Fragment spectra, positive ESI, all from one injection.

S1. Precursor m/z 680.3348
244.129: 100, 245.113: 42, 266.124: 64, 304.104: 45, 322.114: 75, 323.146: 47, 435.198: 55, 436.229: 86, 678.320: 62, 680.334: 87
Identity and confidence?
Tentative composition C29H46N9O10+. This ion alone may not settle the call. RT = 2.2 min

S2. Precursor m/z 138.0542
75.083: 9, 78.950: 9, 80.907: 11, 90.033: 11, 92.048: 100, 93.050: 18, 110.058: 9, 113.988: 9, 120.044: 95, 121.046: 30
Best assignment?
Tentative composition C7H8NO2+. Possibly formed in the source. RT = 2.4 min.
Peak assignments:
- 120.044 C7H6NO+ (loss of H2O)
- 110.058 C6H8NO+ (loss of CO)
- 92.048 C6H6N+ (loss of CH2O2)
- 90.033 C6H4N+ (loss of CH4O2)

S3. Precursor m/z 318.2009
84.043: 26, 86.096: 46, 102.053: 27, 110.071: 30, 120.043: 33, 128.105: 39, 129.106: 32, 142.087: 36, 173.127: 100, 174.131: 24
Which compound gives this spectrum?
Likely formula C14H27N3O5 ([M+H]+, ion C14H28N3O5+). A better scan would help confirm this. RT = 2.4 min.
Peak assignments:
- 173.127 C8H17N2O2+ (loss of C6H11NO3)
- 142.087 C7H12NO2+ (loss of C7H16N2O3)
- 120.043 C7H6NO+ (loss of C7H22N2O4)
- 110.071 C5H8N3+
- 102.053 C4H8NO2+
- 86.096 C5H12N+
- 84.043 C4H6NO+
Candidates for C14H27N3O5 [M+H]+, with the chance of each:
- Ser-Ile-Val, CCC(C)C(NC(=O)C(N)CO)C(=O)NC(C(=O)O)C(C)C (6%)
- Ser-Leu-Val, CC(C)CC(NC(=O)C(N)CO)C(=O)NC(C(=O)O)C(C)C (5%)
- Leu-Ser-Val, CC(C)CC(N)C(=O)NC(CO)C(=O)NC(C(=O)O)C(C)C (3%)
- none of these (86%)

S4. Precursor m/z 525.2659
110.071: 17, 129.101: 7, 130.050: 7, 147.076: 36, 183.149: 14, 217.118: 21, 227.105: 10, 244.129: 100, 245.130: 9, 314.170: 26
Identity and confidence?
Tentative composition C23H37N6O8+. RT = 3.1 min.
Peak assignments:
- 244.129 C10H18N3O4+
- 183.149 C10H19N2O+
- 147.076 C5H11N2O3+
- 130.050 C5H8NO3+
- 129.101 C6H13N2O+
- 110.071 C5H8N3+

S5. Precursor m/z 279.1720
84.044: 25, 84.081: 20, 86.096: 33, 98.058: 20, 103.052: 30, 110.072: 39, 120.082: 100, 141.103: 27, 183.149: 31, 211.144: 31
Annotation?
Likely formula C15H22N2O3 ([M+H]+, ion C15H23N2O3+). A better scan would help confirm this. RT = 3.2 min.
Peak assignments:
- 211.144 C11H19N2O2+ (loss of C4H4O)
- 183.149 C10H19N2O+ (loss of C5H4O2)
- 141.103 C7H13N2O+ (loss of C8H10O2)
- 120.082 C8H10N+ (loss of C7H13NO3)
- 86.096 C5H12N+ (loss of C10H11NO3)
- 84.081 C5H10N+ (loss of C10H13NO3)
- 84.044 C4H6NO+ (loss of C11H17NO2)

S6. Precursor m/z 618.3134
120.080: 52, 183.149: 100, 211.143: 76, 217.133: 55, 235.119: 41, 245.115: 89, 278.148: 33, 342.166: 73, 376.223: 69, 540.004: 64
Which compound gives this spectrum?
Unknown. RT = 4.3 min

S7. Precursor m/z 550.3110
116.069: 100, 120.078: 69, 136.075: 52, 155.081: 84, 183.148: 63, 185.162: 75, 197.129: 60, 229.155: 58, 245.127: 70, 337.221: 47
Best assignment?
Fragments with one fitting formula: 116.069 C5H10NO2+. RT = 4.3 min

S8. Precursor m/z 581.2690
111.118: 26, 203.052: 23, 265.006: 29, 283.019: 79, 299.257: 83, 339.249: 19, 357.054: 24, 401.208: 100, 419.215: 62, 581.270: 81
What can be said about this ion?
A weak lead: LPI 15:0, C24H47O12P, [M+Na]+. A better scan would help confirm this. RT = 6.1 min.
Peak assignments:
- 581.270 C24H47NaO12P+ precursor
- 401.208 C18H35NaO6P+ (loss of C6H12O6)
- 299.257 C18H35O3+
- 203.052 C6H12NaO6+
- 111.118 C8H15+

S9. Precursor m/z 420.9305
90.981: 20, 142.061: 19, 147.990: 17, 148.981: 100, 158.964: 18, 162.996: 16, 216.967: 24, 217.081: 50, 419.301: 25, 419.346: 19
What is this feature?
Unassigned. RT = 13.0 min

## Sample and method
Source given for the study: environmental samples
Acquired on: maXis
Preparation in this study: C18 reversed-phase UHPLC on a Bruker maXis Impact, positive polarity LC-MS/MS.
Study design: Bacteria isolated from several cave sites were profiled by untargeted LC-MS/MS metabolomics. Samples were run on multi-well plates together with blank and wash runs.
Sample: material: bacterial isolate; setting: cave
Title: Cave Bacteria Metabolic Profiling
MassIVE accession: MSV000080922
